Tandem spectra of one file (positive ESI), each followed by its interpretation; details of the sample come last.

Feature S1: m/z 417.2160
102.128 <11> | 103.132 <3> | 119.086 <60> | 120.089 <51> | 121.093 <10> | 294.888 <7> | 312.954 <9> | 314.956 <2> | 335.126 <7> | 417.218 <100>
Fragments with one fitting formula: 119.086 C9H11+, 102.128 C6H16N+. Ranked ion formulas (unconfirmed): C26H29N2O3+ (53% of fragment height). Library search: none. Retention time: 0.7 min.

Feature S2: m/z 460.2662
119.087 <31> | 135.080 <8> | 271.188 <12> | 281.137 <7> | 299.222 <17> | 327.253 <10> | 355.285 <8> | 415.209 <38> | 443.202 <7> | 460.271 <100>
Neutral losses: C2H7N to 415.209. Formula: undetermined. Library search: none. Retention time: 0.7 min.

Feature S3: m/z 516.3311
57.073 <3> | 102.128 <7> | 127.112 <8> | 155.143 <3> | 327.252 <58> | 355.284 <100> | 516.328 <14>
Ranked ion formulas (unconfirmed): C30H46NO6+ (83% of fragment height). Under C30H46NO6+: main product ions: 355.284 C21H39O4+, 327.252 C19H35O4+, 127.112 C8H15O+, 102.128 C6H16N+. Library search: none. Retention time: 0.7 min.

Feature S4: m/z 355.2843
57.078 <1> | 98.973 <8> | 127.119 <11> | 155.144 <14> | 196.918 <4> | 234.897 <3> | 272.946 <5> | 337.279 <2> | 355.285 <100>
Ion C21H39O4+, likely [M+H]+ of C21H38O4; structure open. Retention time: 0.9 min.

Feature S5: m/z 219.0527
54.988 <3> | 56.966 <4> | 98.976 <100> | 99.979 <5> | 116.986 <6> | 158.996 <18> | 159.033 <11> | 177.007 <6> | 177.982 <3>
Likely metal adduct ion. Retention time: 0.9 min.

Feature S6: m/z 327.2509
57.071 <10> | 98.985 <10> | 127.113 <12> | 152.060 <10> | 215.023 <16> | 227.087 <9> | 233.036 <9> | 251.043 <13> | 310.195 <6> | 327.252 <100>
Formula: undetermined. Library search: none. Retention time: 1.0 min.

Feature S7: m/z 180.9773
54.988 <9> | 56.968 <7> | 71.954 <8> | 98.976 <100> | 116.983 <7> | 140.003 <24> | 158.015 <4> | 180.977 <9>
Likely inorganic or metal-containing ion. Retention time: 1.0 min.

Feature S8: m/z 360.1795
105.034 <24> C7H5O+ | 163.075 <100> C10H11O2+ | 343.153 <15> C20H23O5+ (NH3 lost)
Tentatively Di(propylene glycol) dibenzoate, CC(COCC(C)OC(=O)c1ccccc1)OC(=O)c1ccccc1 or a related isomer (C20H22O5, [M+NH4]+). Retention time: 1.0 min.
Possible structures for C20H22O5 [M+NH4]+ (probability): 0.40 Di(propylene glycol) dibenzoate, CC(COCC(C)OC(=O)c1ccccc1)OC(=O)c1ccccc1 | 0.08 3-(3-benzoyloxypropoxy)propyl benzoate, O=C(OCCCOCCCOC(=O)c1ccccc1)c1ccccc1 | 0.04 2-(2-benzoyloxypropoxy)propyl benzoate, CC(COC(=O)c1ccccc1)OCC(C)OC(=O)c1ccccc1 | 0.03 2-(1-benzoyloxypropan-2-yloxy)propyl benzoate, CC(COC(=O)c1ccccc1)OC(C)COC(=O)c1ccccc1 | 0.45 not listed

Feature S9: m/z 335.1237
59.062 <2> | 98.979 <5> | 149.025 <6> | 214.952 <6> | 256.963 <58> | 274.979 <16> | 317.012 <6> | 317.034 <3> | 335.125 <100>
Best ion formula, uncertain: C19H20NaO4+. Retention time: 1.0 min.

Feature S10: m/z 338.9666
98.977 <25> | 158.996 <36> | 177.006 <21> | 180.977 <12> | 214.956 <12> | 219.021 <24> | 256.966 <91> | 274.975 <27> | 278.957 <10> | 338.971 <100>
Likely inorganic or metal-containing ion. Retention time: 1.0 min.

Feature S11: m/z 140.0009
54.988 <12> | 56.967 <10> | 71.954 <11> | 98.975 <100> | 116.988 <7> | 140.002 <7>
Likely inorganic or metal-containing ion. Retention time: 1.1 min.

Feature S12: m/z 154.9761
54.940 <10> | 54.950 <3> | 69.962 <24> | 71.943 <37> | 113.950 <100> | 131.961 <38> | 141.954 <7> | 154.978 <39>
Likely inorganic or metal-containing ion. Retention time: 1.1 min.

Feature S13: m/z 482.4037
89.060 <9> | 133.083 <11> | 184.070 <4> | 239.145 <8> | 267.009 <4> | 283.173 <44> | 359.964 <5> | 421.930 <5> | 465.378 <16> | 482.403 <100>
Neutral losses: NH3 to 465.378. Fragments with one fitting formula: 89.060 C4H9O2+. Possible markers: 89.060 (polyethylene glycol unit). Formula: undetermined. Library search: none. Retention time: 1.1 min.

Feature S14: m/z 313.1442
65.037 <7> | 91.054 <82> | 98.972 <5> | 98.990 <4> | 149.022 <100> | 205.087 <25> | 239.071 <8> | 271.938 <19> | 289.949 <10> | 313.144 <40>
Best ion formula, uncertain: C19H21O4+. A better scan would help confirm this. Retention time: 1.1 min.

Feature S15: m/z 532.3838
133.087 <4> | 165.090 <5> C10H13O2+ | 233.189 <7> C16H25O+ | 277.215 <8> | 371.236 <6> | 371.271 <4> | 403.231 <13> C20H35O8+ | 497.339 <4> | 515.356 <33> C28H51O8+ (NH3 lost) | 532.384 <100> C28H54NO8+ (precursor)
Best ion formula, uncertain: C28H54NO8+. This spectrum alone may not be enough to confirm it. Retention time: 1.1 min.
Possible structures for C28H50O8 [M+NH4]+ (probability): 0.41 CC(C)(C)CC(C)(C)c1ccc(OCCOCCOCCOCCOCCOCCOCCO)cc1 | 0.59 not listed

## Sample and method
Method: positive mode
Run type: standard
Material: lipid standards
Title: Metabolomics Workbench ST000699 - GNPS - Human vitreous amino acid & lipid analysis
Tags: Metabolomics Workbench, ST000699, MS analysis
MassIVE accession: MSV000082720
